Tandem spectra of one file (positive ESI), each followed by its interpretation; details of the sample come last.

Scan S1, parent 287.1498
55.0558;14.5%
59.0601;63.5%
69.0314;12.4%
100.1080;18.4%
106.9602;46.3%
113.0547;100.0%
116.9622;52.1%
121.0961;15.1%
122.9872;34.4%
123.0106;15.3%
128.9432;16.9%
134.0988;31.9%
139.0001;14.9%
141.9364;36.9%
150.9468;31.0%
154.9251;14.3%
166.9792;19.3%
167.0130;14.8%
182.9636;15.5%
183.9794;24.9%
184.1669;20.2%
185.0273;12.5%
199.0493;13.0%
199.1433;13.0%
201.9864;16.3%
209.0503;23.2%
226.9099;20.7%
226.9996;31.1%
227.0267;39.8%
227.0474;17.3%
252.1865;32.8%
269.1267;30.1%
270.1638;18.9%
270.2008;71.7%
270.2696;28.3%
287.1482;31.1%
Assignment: Fragments with one fitting formula: 59.0601 C2H7N2+. It comes off at 11 s.

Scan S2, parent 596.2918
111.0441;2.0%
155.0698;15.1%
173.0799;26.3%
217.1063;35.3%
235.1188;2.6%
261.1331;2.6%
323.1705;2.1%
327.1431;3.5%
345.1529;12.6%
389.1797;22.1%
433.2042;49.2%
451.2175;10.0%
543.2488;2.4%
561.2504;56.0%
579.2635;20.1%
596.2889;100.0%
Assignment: Ion formula probably C26H46NO14+. It comes off at 19 s.

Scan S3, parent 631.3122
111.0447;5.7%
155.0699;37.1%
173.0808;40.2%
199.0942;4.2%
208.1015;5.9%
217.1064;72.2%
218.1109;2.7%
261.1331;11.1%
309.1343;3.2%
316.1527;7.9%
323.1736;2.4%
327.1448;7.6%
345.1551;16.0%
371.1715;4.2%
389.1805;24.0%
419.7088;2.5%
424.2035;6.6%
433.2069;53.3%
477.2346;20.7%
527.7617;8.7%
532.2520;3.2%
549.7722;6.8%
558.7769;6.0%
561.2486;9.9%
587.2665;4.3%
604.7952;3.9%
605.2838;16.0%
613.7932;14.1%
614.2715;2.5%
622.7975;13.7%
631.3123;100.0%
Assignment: Fragments with one fitting formula: 111.0447 C6H7O2+. Formula candidates: C34H47O11+ (score 0.21, explains 70%). It comes off at 20 s.

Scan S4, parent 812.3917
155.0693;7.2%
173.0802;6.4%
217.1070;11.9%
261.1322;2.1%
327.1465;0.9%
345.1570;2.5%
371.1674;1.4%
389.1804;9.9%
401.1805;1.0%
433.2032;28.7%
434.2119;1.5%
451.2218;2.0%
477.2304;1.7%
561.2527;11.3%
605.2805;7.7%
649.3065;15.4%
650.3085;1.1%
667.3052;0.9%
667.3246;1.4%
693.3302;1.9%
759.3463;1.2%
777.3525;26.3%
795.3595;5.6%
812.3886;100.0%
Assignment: Likely formula C36H58O19 ([M+NH4]+, ion C36H62NO19+). It comes off at 20 s.
Annotated peaks: 173.0802 C8H13O4+ | 217.1070 C10H17O5+ | 261.1322 C12H21O6+ | 389.1804 C18H29O9+ | 433.2032 C27H29O5+ | 434.2119 C30H28NO2+ | 561.2527 C26H41O13+ | 605.2805 C28H45O14+ | 649.3065 C30H49O15+ (loss of C6H13NO4) | 693.3302 C32H53O16+ (loss of C4H9NO3) | 759.3463 C36H55O17+ (loss of 2 H2O + NH3) | 777.3525 C36H57O18+ (loss of H2O + NH3) | 812.3886 precursor
Possible structures for C36H58O19 [M+NH4]+ (probability): O=C(O)CCCCC(=O)OCCOCCOC(=O)CCCCC(=O)OCCOCCOC(=O)CCCCC(=O)OCCOCCOC(=O)CCCCC(=O)O (in silico): 22% | other: 78%

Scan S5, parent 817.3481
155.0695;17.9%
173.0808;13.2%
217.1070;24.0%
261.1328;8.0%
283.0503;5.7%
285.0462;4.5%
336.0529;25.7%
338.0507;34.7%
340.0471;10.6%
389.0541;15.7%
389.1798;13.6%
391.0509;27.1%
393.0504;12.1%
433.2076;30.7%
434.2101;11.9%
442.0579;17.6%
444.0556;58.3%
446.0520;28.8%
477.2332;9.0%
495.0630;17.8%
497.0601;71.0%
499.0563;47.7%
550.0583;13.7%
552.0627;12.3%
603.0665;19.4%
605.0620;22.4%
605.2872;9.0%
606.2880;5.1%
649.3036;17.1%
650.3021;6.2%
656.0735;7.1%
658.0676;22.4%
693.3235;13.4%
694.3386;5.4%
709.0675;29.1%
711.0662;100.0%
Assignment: Likely formula C36H58O19 ([M+Na]+, ion C36H58NaO19+). Another ion of the same compound would help confirm this. It comes off at 21 s.
Annotated peaks: 155.0695 C8H11O3+ | 173.0808 C8H13O4+ | 217.1070 C10H17O5+ | 285.0462 C8H13O11+ | 338.0507 C11H14O12+• | 389.0541 C9H18NaO15+ | 693.3235 C28H53O19+ (loss of C8H5Na)

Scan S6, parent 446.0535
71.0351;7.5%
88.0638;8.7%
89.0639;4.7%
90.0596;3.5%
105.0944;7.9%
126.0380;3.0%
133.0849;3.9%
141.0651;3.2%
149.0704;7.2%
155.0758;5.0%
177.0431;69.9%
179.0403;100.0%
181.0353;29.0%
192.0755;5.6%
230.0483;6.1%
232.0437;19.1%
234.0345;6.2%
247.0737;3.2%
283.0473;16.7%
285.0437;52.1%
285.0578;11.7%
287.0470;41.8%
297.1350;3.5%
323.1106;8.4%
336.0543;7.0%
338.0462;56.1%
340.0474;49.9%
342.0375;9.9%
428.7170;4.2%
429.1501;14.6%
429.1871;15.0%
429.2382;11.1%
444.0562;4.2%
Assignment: Formula candidates: C12H20N3O11S2+ (score 0.10, explains 83%). It comes off at 22 s.

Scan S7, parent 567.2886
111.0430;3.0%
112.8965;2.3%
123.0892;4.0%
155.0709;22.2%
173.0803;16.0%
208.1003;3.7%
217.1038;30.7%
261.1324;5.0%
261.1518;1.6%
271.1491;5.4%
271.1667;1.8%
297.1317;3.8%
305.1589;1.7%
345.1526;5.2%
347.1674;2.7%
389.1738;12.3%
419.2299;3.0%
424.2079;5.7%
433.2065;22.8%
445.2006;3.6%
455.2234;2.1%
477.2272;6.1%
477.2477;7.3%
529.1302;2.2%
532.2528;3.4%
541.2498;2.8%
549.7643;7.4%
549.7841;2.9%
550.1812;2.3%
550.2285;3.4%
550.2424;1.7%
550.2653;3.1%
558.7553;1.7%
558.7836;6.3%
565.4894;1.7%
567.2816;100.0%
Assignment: Precursor loses NH3 to 550.2653, H2O + NH3 to 532.2528. Fragments with one fitting formula: 155.0709 C8H11O3+. It comes off at 22 s.

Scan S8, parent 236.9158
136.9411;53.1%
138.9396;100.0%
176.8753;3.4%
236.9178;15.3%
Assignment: Reads as inorganic or metal-containing ion. It comes off at 27 s.

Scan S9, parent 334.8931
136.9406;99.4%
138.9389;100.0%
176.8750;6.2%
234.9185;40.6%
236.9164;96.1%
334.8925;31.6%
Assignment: Reads as inorganic or metal-containing ion. It comes off at 27 s.

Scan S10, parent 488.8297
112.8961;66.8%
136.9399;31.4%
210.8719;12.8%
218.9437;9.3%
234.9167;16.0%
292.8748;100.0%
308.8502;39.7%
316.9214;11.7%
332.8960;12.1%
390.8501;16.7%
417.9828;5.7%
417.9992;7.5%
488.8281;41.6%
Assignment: Reads as inorganic or metal-containing ion. It comes off at 28 s.

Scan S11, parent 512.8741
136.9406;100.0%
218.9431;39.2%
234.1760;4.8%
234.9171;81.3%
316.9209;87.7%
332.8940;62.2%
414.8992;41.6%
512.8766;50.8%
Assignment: Reads as inorganic or metal-containing ion. It comes off at 28 s.

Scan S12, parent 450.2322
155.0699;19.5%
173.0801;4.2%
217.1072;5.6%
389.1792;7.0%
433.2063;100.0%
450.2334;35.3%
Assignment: [M+NH4]+ of C20H32O10, probably 1,4,7,14,17,20-hexaoxacyclohexacosane-8,13,21,26-tetrone, O=C1CCCCC(=O)OCCOCCOC(=O)CCCCC(=O)OCCOCCO1. It comes off at 36 s.
Annotated peaks: 155.0699 C8H11O3+ | 173.0801 C8H13O4+ | 217.1072 C10H17O5+ | 389.1792 C18H29O9+ (loss of C2H7NO) | 433.2063 C20H33O10+ (loss of NH3) | 450.2334 precursor
Possible structures for C20H32O10 [M+NH4]+ (probability): 1,4,7,14,17,20-hexaoxacyclohexacosane-8,13,21,26-tetrone, O=C1CCCCC(=O)OCCOCCOC(=O)CCCCC(=O)OCCOCCO1: 74% | other: 26%

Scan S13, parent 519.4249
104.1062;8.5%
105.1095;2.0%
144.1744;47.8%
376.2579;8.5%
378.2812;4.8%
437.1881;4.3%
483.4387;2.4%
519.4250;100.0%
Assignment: Fragments with one fitting formula: 144.1744 C9H22N+, 104.1062 C5H14NO+. It comes off at 38 s.

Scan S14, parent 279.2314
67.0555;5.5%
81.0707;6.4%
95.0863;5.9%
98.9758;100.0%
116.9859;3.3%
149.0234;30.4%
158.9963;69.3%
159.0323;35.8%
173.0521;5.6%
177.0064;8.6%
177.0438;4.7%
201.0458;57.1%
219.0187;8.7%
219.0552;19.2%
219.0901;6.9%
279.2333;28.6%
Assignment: Fragments with one fitting formula: 95.0863 C7H11+, 81.0707 C6H9+. It comes off at 42 s.

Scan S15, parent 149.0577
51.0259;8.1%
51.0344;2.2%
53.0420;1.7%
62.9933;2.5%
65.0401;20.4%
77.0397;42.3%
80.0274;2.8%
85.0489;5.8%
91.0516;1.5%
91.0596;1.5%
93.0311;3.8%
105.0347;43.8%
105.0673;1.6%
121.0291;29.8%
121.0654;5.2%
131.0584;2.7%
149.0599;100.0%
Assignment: Fragments with one fitting formula: 77.0397 C6H5+. It comes off at 45 s.

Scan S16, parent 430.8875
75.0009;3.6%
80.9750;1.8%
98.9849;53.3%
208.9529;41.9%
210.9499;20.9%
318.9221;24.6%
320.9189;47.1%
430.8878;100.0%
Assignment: Ion formula probably C9H16Cl6O4P+. The selected precursor is its M+2 isotope peak. It comes off at 46 s.

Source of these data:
Sample origin: Homo sapiens
Strain: HepG2
Material: cultured liver cells
Method: positive mode QTOF
Project: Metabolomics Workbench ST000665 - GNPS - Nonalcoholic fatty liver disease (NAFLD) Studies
